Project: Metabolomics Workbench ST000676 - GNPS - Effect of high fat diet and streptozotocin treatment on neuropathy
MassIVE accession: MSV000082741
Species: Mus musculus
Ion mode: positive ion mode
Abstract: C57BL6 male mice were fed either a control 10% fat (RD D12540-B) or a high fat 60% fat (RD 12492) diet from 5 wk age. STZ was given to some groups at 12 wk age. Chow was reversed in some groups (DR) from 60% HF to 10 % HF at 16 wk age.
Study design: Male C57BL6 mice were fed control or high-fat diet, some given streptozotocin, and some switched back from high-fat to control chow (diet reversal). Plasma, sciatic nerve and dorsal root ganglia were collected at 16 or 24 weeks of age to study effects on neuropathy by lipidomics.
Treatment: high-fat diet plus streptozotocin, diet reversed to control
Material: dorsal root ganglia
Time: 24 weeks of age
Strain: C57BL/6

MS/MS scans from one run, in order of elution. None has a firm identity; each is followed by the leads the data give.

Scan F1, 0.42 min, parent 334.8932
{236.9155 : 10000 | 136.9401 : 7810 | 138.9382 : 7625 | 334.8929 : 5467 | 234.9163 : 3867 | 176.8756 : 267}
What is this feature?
Reads as inorganic or metal-containing ion. Estimated probability 0.80.

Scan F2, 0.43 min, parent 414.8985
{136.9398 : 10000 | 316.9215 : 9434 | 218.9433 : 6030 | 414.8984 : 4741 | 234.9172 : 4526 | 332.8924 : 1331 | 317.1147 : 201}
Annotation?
Reads as inorganic or metal-containing ion. Estimated probability 0.80.

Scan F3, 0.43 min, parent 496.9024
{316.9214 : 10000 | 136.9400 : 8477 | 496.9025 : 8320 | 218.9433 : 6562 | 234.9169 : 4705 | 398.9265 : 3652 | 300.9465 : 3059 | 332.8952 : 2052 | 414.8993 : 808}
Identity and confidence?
Reads as inorganic or metal-containing ion. Estimated probability 0.80.

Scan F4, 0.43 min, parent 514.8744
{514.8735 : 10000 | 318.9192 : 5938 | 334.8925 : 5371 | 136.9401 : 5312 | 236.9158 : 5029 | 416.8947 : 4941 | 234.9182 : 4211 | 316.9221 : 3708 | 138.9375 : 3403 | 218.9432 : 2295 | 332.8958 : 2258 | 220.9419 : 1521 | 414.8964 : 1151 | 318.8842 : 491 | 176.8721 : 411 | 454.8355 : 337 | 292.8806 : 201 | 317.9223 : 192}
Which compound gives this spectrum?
Reads as inorganic or metal-containing ion. Estimated probability 0.80.

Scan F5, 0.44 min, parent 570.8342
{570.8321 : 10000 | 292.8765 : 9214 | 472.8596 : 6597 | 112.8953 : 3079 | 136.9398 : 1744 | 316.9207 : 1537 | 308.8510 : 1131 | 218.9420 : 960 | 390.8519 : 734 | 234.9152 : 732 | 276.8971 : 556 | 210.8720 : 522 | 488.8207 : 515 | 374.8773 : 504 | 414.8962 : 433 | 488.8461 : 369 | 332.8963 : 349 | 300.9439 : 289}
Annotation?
Reads as inorganic or metal-containing ion. Estimated probability 0.80.

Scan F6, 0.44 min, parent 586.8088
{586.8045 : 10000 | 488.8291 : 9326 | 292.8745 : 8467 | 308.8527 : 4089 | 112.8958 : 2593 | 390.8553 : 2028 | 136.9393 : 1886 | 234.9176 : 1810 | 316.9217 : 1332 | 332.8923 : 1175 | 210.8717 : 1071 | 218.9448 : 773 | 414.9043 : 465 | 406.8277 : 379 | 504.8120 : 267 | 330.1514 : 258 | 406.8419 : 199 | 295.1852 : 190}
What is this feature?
Reads as inorganic or metal-containing ion. Estimated probability 0.80.

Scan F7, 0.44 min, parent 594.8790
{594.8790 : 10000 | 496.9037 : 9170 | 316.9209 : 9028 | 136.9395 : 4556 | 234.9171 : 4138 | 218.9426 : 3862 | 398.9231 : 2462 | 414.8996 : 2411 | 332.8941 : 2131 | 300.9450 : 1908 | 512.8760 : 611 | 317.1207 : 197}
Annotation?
Reads as inorganic or metal-containing ion. Estimated probability 0.80.

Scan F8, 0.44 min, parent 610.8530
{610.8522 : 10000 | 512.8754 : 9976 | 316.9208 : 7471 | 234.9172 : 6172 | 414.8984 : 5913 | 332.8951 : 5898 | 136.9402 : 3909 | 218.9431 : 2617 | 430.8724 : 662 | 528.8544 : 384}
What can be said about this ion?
Reads as inorganic or metal-containing ion. Estimated probability 0.80.

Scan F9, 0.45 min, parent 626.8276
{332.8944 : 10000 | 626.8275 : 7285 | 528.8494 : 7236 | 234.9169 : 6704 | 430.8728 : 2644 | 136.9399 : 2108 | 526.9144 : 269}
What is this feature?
Reads as inorganic or metal-containing ion. Estimated probability 0.80.

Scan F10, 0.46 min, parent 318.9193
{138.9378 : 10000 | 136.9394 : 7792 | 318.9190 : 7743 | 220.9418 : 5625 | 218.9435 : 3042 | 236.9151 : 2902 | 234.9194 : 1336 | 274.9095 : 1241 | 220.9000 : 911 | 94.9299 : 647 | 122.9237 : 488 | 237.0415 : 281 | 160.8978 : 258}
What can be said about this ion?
Reads as inorganic or metal-containing ion. Estimated probability 0.80.

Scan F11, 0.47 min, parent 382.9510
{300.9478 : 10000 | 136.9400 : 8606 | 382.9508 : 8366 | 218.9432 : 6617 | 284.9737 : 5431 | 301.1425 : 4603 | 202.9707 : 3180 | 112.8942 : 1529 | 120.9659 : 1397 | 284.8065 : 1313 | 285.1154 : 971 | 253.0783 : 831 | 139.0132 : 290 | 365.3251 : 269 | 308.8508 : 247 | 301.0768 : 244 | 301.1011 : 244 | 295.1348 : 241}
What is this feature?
Reads as inorganic or metal-containing ion. Estimated probability 0.80.

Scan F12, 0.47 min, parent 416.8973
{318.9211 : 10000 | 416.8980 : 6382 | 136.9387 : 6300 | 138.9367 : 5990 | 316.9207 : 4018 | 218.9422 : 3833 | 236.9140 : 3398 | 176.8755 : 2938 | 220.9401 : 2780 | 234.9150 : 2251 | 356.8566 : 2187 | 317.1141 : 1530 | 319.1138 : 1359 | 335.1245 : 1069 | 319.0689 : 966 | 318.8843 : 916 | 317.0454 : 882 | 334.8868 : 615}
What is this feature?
Reads as inorganic or metal-containing ion. Estimated probability 0.80.

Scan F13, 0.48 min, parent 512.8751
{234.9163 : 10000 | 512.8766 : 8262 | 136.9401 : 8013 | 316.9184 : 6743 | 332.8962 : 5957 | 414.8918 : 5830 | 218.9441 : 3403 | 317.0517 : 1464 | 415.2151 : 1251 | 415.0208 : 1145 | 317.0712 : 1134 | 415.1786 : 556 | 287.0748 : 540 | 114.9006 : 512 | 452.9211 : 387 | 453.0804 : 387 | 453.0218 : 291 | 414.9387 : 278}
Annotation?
Reads as inorganic or metal-containing ion. Estimated probability 0.80.

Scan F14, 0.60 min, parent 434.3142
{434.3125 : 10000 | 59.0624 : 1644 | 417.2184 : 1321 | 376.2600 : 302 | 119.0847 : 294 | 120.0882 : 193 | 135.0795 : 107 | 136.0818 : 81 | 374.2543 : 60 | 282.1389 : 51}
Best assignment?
Best ion formula, uncertain: C23H40N5O3+. This ion alone may not settle the call.

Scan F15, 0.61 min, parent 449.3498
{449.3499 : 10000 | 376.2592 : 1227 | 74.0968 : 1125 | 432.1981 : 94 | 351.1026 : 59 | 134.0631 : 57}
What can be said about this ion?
Fragments with one fitting formula: 74.0968 C4H12N+. Tentative formulas, best first: C25H45N4O3+, score 0.37. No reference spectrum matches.

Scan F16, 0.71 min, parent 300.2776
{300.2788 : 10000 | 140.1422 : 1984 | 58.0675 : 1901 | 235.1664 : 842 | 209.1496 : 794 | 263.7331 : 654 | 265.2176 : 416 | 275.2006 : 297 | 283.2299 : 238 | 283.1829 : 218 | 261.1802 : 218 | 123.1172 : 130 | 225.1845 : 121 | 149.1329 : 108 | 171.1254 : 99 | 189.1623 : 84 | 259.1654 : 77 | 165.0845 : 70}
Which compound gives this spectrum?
No formula scored well. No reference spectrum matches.

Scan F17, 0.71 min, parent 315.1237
{149.0593 : 10000 <C9H9O2+> | 315.1273 : 1464 | 105.0332 : 1207 <C7H5O+> | 298.2484 : 1132 | 187.1106 : 727 <C13H15O+> | 280.2343 : 714 | 297.2548 : 562 | 148.1132 : 451 | 298.2629 : 355 | 77.0410 : 286 | 197.1524 : 271 | 204.1791 : 259 | 213.1261 : 211}
What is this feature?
Tentatively Diethylene glycol dibenzoate, O=C(OCCOCCOC(=O)c1ccccc1)c1ccccc1 (C18H18O5, [M+H]+). This scan alone may not settle the call. Estimated probability 0.53.
Chance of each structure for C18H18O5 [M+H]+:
- Diethylene glycol dibenzoate, O=C(OCCOCCOC(=O)c1ccccc1)c1ccccc1 0.53
- not listed 0.47

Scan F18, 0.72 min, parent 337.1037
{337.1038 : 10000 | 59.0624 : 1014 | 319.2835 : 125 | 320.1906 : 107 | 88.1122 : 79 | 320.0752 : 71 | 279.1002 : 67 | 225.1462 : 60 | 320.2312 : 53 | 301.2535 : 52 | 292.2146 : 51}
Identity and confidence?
Best ion formula, uncertain: C18H18NaO5+. This ion alone may not settle the call.

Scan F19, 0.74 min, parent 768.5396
{376.2606 : 10000 | 393.2878 : 6685 | 768.5446 : 2725 <C42H70N7O6+ precursor> | 751.5150 : 1340 <C42H67N6O6+ (NH3 lost)>}
What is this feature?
Tentatively CC(C)(C)C(=O)Nc1cc(NC(=O)C(C)(C)C)cc(NC(=O)C(C)(C)C)c1 (C21H33N3O3, [2M+NH4]+). This ion alone may not settle the call. Estimated probability 0.55.

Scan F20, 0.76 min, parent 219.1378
{219.1378 : 10000 <C14H19O2+ precursor> | 98.9752 : 2426 | 201.1272 : 1984 <C14H17O+ (H2O lost)> | 135.0791 : 1956 | 149.0954 : 1946 <C10H13O+ (C4H6O lost)> | 107.0486 : 1620 <C7H7O+> | 149.0587 : 1584 <C9H9O2+ (C5H10 lost)> | 121.0645 : 1232 <C8H9O+ (C6H10O lost)> | 173.0958 : 1155 <C12H13O+ (C2H6O lost)> | 121.0281 : 1143 <C7H5O2+ (C7H14 lost)> | 145.0657 : 822 | 175.1108 : 768 <C12H15O+ (C2H4O lost)> | 147.0808 : 744 <C10H11O+ (C4H8O lost)> | 158.9960 : 717 | 159.0334 : 662 | 131.0825 : 606 | 136.9396 : 596 | 158.0745 : 490}
What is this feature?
Ion formula C14H19O2+; adduct and structure open. Estimated probability 0.97.

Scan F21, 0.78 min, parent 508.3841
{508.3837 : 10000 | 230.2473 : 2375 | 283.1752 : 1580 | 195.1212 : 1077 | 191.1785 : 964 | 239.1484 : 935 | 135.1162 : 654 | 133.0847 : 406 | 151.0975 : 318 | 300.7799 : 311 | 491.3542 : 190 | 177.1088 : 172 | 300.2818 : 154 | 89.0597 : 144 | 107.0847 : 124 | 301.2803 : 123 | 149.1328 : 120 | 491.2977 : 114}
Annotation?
Fragments with one fitting formula: 149.1328 C11H17+, 135.1162 C10H15+, 107.0847 C8H11+, 89.0597 C4H9O2+. No formula scored well. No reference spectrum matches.

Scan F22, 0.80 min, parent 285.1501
{285.1486 : 10000 <C18H21O3+ precursor> | 163.0746 : 4119 <C10H11O2+> | 135.0435 : 1868 <C8H7O2+> | 107.0494 : 1763 <C7H7O+> | 135.0807 : 1187 <C9H11O+> | 121.0269 : 850 | 149.0572 : 672 | 165.0702 : 501 <C13H9+> | 267.2388 : 498 | 267.2083 : 442 | 267.1368 : 421 <C18H19O2+ (H2O lost)> | 211.0765 : 385 | 239.1448 : 257 | 267.1664 : 204 | 239.1031 : 204 | 253.1316 : 198 | 201.1195 : 192 | 202.9651 : 188}
What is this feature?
Best ion formula, uncertain: C18H21O3+. This scan alone may not settle the call. Estimated probability 0.63.

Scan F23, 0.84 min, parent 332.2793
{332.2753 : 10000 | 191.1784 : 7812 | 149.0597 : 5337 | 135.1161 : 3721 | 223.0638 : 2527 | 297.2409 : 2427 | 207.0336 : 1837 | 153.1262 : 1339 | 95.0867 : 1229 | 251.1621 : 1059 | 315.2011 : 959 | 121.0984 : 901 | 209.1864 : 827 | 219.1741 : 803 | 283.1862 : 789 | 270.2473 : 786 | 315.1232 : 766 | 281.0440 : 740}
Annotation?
Precursor loses H2O + NH3 to 297.2409. No formula scored well. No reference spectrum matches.

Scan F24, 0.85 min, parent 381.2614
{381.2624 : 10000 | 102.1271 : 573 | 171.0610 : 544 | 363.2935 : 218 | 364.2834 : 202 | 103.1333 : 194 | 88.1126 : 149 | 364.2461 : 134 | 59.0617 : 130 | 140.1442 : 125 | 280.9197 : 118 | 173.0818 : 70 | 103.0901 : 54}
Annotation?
Best ion formula, uncertain: C20H38NaO5+. This ion alone may not settle the call.

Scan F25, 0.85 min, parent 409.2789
{392.2554 : 10000 <C21H34N3O4+ (NH3 lost)> | 308.1977 : 2937 <C16H26N3O3+> | 374.2439 : 2406 <C21H32N3O3+ (H2O + NH3 lost)> | 409.2829 : 1348 <C21H37N4O4+ precursor> | 207.1155 : 397 | 224.1383 : 375}
Best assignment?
Best ion formula, uncertain: C21H37N4O4+. Estimated probability 0.89.
Chance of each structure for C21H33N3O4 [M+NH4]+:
- CC(C)(C)C(=O)Nc1cc(NC(=O)C(C)(C)C)c(O)c(NC(=O)C(C)(C)C)c1 (in silico) 0.17
- not listed 0.83
